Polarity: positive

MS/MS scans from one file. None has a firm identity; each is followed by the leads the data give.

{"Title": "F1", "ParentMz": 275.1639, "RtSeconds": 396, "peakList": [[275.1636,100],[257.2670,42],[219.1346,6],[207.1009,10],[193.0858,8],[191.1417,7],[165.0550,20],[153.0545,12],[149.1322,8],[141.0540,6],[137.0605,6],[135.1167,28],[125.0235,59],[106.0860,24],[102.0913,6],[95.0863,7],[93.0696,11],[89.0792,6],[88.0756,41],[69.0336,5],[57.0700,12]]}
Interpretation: Precursor loses C5H8 to 207.1009. Ion C17H23O3+, likely [M+H]+ of C17H22O3; structure open. Likely class: Pyrans. A better scan would help confirm this. Confidence 0.91.
Structure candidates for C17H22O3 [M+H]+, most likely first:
  CC=CC=CCCCCC=Cc1cc(O)c(C)c(=O)o1, p=0.29
  Cc1c(O)cc(C2C(C)C=CC3CCCCC32)oc1=O, p=0.13
  none of these, p=0.58

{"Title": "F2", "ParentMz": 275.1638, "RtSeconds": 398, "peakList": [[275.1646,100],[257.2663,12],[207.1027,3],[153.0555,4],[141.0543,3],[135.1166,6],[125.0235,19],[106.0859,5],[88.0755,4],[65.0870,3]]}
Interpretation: Tentative composition C17H23O3+. Confidence 0.64.
Structure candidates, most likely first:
  Cc1c(O)cc(C2C(C)C=CC3CCCCC32)oc1=O as [M+H]+, p=0.37
  Sclerketide D, CC(=CC(C)C(C)O)CCC(O)Cc1cc(O)c(C)c(=O)o1 as [M+H-2H2O]+, p=0.04
  none of these, p=0.59

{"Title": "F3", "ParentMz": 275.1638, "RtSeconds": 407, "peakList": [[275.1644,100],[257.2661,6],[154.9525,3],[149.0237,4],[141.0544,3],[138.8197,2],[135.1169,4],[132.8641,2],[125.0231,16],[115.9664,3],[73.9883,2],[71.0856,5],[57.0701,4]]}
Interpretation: Composition C17H23O3+; not identified further. A better scan would help confirm this. Confidence 0.97.
Structure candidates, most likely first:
  Cc1c(O)cc(C2C(C)C=CC3CCCCC32)oc1=O as [M+H]+, p=0.39
  CC=CC=CCCCCC=Cc1cc(O)c(C)c(=O)o1 as [M+H]+, p=0.07
  CC=CC=CCCCCC=Cc1cc(OC)cc(=O)o1 as [M+H]+ (in silico), p=0.04
  Sclerketide D, CC(=CC(C)C(C)O)CCC(O)Cc1cc(O)c(C)c(=O)o1 as [M+H-2H2O]+, p=0.04
  none of these, p=0.46
